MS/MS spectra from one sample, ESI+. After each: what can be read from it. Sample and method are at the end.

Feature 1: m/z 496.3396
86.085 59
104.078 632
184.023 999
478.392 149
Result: The ion is C24H51NO7P+. RT 56.7 min.

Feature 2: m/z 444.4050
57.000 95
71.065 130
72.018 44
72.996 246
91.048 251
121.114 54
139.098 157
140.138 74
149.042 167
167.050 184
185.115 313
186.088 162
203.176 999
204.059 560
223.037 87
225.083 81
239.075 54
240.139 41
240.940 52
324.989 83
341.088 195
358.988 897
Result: Ion formula probably C26H54NO4+. Some main peaks are unassigned, so the spectrum may be mixed. RT 56.8 min.

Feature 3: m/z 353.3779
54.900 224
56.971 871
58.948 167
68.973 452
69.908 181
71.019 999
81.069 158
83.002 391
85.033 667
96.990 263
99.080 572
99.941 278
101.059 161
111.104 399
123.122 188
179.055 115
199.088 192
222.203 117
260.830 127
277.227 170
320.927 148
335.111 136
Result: Formula: undetermined. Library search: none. RT 56.7 min.

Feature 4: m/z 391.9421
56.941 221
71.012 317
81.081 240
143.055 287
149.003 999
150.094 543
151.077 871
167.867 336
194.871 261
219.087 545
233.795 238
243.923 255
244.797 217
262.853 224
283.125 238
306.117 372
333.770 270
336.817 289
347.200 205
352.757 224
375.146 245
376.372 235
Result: Formula: undetermined. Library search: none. RT 56.7 min.

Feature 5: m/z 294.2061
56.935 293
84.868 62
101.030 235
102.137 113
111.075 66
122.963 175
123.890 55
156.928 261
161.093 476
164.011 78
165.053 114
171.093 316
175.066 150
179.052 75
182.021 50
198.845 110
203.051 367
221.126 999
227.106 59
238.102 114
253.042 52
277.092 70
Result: Ion formula probably C17H28NO3+. Some main peaks are unassigned, so the spectrum may be mixed. RT 56.8 min.

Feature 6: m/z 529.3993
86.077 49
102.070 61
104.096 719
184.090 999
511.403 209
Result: Ion formula probably C32H53N2O4+. A better scan would help confirm this. RT 56.8 min.

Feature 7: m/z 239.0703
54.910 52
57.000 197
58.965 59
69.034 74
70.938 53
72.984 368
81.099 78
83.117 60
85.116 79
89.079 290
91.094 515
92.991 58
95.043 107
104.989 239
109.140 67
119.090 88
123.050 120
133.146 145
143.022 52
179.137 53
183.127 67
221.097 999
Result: Ion formula probably C15H11O3+. A better scan would help confirm this. Some main peaks are unassigned, so the spectrum may be mixed. RT 56.7 min.

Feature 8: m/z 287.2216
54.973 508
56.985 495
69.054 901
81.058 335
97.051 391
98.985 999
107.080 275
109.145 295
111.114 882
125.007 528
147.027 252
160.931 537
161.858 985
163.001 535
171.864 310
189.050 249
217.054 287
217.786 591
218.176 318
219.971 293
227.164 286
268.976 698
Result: Ion formula probably C16H31O4+. Some main peaks are unassigned, so the spectrum may be mixed. RT 56.7 min.

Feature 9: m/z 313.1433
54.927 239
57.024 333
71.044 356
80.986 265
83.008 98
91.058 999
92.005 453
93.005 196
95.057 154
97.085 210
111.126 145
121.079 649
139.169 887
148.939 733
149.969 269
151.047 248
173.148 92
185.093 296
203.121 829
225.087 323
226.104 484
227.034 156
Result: Ion formula probably C19H21O4+. Some main peaks are unassigned, so the spectrum may be mixed. RT 56.7 min.

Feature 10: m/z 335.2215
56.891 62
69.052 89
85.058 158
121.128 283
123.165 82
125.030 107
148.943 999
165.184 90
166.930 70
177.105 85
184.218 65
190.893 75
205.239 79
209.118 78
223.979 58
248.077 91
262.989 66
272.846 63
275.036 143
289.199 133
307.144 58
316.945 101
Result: Ion formula probably C20H31O4+. RT 56.8 min.

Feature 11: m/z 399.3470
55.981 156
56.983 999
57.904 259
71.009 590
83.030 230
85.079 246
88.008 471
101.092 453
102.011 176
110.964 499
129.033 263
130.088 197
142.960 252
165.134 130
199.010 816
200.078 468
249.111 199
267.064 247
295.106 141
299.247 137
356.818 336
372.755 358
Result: Ion formula probably C24H47O4+. Some main peaks are unassigned, so the spectrum may be mixed. RT 56.7 min.

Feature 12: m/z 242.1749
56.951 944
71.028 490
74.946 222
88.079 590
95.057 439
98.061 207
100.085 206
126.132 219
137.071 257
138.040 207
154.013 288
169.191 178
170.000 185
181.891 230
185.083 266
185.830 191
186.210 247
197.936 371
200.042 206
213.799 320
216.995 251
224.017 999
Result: Formula: undetermined. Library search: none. RT 56.7 min.

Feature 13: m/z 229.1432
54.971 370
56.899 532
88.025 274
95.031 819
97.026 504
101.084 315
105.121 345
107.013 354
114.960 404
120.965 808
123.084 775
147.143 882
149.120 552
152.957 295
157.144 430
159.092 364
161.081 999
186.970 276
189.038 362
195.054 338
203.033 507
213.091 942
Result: Ion formula probably C12H21O4+. Some main peaks are unassigned, so the spectrum may be mixed. RT 56.8 min.

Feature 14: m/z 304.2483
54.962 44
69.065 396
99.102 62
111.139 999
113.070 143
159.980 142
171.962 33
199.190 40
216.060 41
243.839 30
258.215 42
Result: The ion is C16H34NO4+. A better scan would help confirm this. Some main peaks are unassigned, so the spectrum may be mixed. RT 56.7 min.

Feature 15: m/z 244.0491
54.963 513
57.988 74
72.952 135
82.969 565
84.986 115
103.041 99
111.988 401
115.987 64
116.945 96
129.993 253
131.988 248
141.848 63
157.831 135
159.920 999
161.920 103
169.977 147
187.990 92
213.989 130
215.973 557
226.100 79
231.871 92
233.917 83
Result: Likely inorganic or metal-containing ion. (p = 0.65). RT 56.7 min.

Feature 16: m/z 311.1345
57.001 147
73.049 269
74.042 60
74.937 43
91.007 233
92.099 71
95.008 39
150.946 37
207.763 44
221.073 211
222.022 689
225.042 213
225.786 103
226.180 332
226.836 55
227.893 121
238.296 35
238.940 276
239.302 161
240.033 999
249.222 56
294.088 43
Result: Likely siloxane background ion. A better scan would help confirm this. (p = 0.93). RT 56.8 min.

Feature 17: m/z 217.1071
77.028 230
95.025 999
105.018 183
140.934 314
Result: Ion formula probably C10H17O5+. This ion alone may not settle the call. Some main peaks are unassigned, so the spectrum may be mixed. RT 56.7 min.

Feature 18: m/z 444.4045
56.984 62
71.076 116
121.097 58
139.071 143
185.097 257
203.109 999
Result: The ion is C26H54NO4+. A better scan would help confirm this. Some main peaks are unassigned, so the spectrum may be mixed. RT 56.7 min.

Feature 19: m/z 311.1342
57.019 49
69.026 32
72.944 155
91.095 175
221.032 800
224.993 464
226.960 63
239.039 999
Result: Likely siloxane background ion. A better scan would help confirm this. (p = 0.93). RT 56.7 min.

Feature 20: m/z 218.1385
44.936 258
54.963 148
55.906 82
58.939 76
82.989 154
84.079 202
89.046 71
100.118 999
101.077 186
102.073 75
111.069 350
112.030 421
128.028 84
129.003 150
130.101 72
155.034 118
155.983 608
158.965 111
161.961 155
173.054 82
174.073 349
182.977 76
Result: Ion formula probably C10H20NO4+. Some main peaks are unassigned, so the spectrum may be mixed. RT 56.8 min.

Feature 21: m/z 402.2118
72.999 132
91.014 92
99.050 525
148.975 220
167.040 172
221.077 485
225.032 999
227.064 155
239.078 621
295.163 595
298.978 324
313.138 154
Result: Likely siloxane background ion. A better scan would help confirm this. (p = 0.93). RT 56.8 min.

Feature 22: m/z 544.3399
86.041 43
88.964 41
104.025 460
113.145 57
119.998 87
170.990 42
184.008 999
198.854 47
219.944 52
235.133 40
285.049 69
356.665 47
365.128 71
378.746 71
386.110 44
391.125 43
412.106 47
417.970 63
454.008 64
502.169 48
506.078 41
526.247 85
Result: The ion is C28H51NO7P+. A better scan would help confirm this. RT 56.8 min.

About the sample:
Source: Homo sapiens
Mass spectrometer: Orbitrap Eclipse
Preparation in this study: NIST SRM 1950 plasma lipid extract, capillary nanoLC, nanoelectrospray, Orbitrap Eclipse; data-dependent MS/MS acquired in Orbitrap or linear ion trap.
Run details: material: plasma (NIST SRM 1950 reference material); method: MS/MS in quadrupole linear ion trap
Study: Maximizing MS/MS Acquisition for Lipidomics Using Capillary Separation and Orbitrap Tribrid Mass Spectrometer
